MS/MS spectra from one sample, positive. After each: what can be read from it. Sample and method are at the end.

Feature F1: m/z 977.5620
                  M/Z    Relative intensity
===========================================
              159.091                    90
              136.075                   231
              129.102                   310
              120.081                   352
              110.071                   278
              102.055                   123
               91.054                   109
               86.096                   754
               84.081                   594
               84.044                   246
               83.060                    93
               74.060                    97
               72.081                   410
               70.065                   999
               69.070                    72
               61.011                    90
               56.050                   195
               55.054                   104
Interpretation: A weak lead: LPC 15:2, C23H44NO7P, [2M+Na]+. This ion alone may not settle the call. Observed at 305 s.
Peaks: 55.054: C4H7+; 56.050: C3H6N+; 69.070: C5H9+; 70.065: C4H8N+; 72.081: C4H10N+; 74.060: C3H8NO+; 83.060: C4H7N2+; 84.044: C4H6NO+; 84.081: C5H10N+; 86.096: C5H12N+; 91.054: C7H7+; 102.055: C4H8NO2+; 120.081: C8H10N+; 129.102: C6H13N2O+; 136.075: C8H10NO+

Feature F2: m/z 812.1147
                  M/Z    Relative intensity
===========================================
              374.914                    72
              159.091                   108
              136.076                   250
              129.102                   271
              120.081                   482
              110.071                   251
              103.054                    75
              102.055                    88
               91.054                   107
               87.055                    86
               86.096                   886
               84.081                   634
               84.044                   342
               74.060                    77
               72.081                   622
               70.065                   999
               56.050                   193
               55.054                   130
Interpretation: Fragments with one fitting formula: 159.091 C10H11N2+, 136.076 C8H10NO+, 120.081 C8H10N+, 110.071 C5H8N3+, 103.054 C8H7+, 102.055 C4H8NO2+, 91.054 C7H7+, 87.055 C3H7N2O+, 86.096 C5H12N+, 84.081 C5H10N+, 84.044 C4H6NO+, 74.060 C3H8NO+, 72.081 C4H10N+, 70.065 C4H8N+, 56.050 C3H6N+, 55.054 C4H7+. Formula: undetermined. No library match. Observed at 305 s.

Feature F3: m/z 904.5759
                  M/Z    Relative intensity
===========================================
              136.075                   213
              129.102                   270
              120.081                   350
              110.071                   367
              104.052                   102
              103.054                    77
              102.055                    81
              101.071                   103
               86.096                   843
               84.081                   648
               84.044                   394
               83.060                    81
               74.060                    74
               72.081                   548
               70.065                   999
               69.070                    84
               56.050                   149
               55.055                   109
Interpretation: Fragments with one fitting formula: 136.075 C8H10NO+, 129.102 C6H13N2O+, 120.081 C8H10N+, 110.071 C5H8N3+, 103.054 C8H7+, 102.055 C4H8NO2+, 101.071 C4H9N2O+, 86.096 C5H12N+, 84.081 C5H10N+, 84.044 C4H6NO+, 83.060 C4H7N2+, 74.060 C3H8NO+, 72.081 C4H10N+, 70.065 C4H8N+, 69.070 C5H9+, 56.050 C3H6N+, 55.055 C4H7+. Formula: undetermined. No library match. Observed at 306 s.

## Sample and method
Sample origin: Mus musculus
MS platform: Q Exactive
Run details: genotype: Baat knockout; material: jejunum; extract: 70% methanol
Project: BAAT knockout mouse metabolome
